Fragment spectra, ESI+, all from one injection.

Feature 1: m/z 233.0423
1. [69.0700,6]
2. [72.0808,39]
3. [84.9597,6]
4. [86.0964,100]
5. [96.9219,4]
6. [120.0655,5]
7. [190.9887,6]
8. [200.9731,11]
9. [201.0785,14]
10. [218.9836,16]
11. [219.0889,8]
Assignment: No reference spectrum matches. No confident formula. By mass alone: 72.0808 C4H10N+. RT 0.3 min.

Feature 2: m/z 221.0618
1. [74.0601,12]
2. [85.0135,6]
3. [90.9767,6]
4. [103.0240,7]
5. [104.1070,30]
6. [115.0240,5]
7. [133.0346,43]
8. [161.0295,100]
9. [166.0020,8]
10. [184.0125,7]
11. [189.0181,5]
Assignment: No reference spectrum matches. No confident formula. RT 0.3 min.

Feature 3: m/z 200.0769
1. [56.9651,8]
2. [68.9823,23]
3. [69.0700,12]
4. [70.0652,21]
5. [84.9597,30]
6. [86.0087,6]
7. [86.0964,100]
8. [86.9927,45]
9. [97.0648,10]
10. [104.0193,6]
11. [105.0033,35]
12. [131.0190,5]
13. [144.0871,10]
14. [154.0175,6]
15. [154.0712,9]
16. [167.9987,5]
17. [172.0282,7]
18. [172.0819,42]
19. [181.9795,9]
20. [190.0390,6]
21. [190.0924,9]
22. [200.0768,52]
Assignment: Tentative composition C6H10N5O3+. Possibly formed in the source. Some main peaks are unassigned, so the spectrum may be mixed. RT 0.3 min.

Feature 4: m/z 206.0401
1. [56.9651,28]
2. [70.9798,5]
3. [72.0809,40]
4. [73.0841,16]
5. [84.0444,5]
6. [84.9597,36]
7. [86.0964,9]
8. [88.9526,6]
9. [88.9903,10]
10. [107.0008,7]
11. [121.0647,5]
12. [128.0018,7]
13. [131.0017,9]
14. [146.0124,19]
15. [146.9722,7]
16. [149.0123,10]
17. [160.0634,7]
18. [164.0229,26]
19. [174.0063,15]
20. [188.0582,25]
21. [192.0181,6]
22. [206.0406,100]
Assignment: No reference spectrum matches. No confident formula. RT 0.3 min.

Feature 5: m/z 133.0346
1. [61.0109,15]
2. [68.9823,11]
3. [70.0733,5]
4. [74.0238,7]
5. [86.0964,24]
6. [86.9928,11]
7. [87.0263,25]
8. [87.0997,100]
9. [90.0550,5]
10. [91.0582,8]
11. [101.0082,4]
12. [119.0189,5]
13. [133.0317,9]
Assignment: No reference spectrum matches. No confident formula. Mass differences fit C2H6O to 86.9928. RT 0.3 min.

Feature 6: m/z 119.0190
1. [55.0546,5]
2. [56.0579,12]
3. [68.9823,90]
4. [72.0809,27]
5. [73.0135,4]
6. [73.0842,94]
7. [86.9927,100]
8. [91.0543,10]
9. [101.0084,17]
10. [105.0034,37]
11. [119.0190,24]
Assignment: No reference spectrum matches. No confident formula. Mass differences fit H2O to 101.0084, CH4O to 86.9927. RT 0.3 min.

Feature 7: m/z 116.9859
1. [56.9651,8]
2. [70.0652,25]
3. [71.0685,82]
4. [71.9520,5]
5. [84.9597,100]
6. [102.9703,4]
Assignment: Probably not a sample metabolite as such: calcium adduct ion, CaC2H5O3+. RT 0.3 min.

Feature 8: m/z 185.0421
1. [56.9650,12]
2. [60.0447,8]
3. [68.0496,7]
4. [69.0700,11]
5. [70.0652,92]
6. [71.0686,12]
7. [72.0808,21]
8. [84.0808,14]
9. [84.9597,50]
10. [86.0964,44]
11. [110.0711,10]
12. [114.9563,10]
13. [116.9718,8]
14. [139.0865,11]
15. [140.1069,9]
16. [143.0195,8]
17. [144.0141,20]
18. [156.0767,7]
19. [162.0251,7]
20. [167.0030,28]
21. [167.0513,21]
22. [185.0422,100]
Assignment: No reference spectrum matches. No confident formula. RT 0.4 min.

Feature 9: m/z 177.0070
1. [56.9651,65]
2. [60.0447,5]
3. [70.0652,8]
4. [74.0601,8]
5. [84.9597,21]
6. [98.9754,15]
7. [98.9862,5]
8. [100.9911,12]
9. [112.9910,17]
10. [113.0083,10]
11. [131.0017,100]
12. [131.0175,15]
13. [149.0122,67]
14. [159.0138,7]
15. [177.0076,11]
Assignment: Likely metal adduct ion. RT 0.4 min.

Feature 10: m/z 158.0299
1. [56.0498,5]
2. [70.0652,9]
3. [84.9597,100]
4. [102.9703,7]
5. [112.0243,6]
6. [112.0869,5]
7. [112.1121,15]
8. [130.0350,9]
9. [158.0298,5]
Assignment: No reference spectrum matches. No confident formula. RT 0.4 min.

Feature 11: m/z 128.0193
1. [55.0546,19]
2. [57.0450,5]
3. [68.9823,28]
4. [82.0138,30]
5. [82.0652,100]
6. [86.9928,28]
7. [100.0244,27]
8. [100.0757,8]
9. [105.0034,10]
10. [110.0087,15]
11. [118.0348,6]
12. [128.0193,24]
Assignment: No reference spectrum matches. No confident formula. Mass differences fit H2O to 110.0087, CO to 100.0244, CH2O2 to 82.0138. RT 0.4 min.

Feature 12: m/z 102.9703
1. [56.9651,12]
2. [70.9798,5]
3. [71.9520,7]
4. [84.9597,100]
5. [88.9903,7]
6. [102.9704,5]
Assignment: Likely inorganic or metal-containing ion. RT 0.4 min.

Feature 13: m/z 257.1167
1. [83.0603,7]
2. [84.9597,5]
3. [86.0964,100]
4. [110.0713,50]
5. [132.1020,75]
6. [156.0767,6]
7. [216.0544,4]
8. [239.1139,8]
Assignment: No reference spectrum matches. No confident formula. By mass alone: 132.1020 C6H14NO2+, 110.0713 C5H8N3+, 86.0964 C5H12N+, 83.0603 C4H7N2+. Commonly read as 110.0713 (histidine immonium), 86.0964 (leucine or isoleucine immonium), though other structures fit. RT 0.4 min.

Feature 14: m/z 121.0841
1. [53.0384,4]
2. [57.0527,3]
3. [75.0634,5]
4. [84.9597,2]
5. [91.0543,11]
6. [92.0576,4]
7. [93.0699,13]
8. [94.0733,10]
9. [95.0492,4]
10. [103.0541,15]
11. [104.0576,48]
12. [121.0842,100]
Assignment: Ion formula C8H10N+; adduct and structure open. What was isolated is the M+1 isotope of that ion. RT 0.5 min.

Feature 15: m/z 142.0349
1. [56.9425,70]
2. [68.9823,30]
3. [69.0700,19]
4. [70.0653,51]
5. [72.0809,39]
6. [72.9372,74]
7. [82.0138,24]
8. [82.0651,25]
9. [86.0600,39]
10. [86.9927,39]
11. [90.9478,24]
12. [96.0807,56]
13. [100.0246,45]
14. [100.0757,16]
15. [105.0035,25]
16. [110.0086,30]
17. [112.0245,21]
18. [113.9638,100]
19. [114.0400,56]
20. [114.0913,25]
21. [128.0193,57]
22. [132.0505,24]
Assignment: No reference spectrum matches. No confident formula. Mass differences fit CO to 114.0400, CH4O to 110.0086, C2H2O to 100.0246, C2H4O2 to 82.0138. RT 0.5 min.

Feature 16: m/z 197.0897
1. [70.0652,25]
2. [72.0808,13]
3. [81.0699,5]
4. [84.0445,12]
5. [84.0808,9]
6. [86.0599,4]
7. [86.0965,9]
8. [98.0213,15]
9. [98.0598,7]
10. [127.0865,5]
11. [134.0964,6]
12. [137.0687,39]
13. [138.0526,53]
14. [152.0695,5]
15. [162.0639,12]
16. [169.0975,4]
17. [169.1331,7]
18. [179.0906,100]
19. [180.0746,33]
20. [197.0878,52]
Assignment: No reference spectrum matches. No confident formula. Mass differences fit C2H4O2 to 137.0687. By mass alone: 98.0598 C5H8NO+, 86.0965 C5H12N+, 84.0808 C5H10N+, 84.0445 C4H6NO+, 72.0808 C4H10N+, 70.0652 C4H8N+. Commonly read as 70.0652 (proline immonium), though other structures fit. RT 0.5 min.

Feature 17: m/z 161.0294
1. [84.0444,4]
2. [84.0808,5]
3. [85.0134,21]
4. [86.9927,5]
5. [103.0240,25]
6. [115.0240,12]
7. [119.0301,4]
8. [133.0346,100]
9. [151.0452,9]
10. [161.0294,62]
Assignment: Probably not a sample metabolite as such: magnesium adduct ion, MgC4H9O5+. RT 0.5 min.

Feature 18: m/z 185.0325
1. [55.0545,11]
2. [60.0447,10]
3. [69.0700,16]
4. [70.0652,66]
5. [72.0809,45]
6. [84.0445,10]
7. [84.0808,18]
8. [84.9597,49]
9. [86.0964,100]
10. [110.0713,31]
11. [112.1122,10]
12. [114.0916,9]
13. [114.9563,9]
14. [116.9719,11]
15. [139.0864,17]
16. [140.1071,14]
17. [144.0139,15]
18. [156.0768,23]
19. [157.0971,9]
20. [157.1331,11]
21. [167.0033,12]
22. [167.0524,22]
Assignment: Tentative composition C5H10KN2O3+. This scan alone may not settle the call. Some main peaks are unassigned, so the spectrum may be mixed. RT 0.5 min.

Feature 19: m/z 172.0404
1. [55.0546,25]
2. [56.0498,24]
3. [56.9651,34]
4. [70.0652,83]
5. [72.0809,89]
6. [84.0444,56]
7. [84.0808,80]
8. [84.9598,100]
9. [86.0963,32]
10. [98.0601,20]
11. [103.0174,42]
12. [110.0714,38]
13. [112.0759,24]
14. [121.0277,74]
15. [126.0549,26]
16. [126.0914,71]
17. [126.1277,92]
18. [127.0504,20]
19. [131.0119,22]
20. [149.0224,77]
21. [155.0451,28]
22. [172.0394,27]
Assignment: Tentative composition C5H11NNaO2S+. RT 0.5 min.

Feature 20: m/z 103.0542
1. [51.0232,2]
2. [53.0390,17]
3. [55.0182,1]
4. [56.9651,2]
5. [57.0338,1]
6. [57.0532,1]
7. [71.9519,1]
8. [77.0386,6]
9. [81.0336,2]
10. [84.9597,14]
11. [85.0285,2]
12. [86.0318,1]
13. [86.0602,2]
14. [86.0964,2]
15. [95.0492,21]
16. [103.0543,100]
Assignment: Ion formula C8H7+; adduct and structure open. RT 0.5 min.

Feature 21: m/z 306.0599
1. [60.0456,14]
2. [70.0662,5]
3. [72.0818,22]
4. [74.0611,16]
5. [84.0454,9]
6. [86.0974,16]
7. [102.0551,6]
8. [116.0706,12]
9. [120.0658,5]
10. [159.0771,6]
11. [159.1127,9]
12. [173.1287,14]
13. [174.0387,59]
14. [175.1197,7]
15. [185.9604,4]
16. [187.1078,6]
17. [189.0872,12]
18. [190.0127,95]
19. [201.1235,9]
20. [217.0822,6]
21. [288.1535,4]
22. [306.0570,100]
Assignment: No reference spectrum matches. No confident formula. By mass alone: 116.0706 C5H10NO2+, 102.0551 C4H8NO2+. RT 0.5 min.

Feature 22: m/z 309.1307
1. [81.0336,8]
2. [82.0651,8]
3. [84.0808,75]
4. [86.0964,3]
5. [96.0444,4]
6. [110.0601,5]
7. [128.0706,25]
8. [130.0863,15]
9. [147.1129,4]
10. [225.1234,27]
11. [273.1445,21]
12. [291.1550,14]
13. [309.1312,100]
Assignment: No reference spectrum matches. No confident formula. By mass alone: 130.0863 C6H12NO2+, 128.0706 C6H10NO2+, 110.0601 C6H8NO+, 96.0444 C5H6NO+, 84.0808 C5H10N+, 82.0651 C5H8N+, 81.0336 C5H5O+. Commonly read as 84.0808 (lysine or pipecolate immonium), though other structures fit. RT 0.5 min.

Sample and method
Sample origin: Mus musculus
Acquired on: Q Exactive
Study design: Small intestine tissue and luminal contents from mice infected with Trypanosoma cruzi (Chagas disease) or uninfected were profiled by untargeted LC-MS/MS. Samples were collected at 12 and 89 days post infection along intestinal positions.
Material: small intestine contents
Method: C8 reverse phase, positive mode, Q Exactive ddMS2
Treatment: Trypanosoma cruzi infection
Time: 12 days post infection
Data set: Mice GIMap Small-Intestine Positive
MassIVE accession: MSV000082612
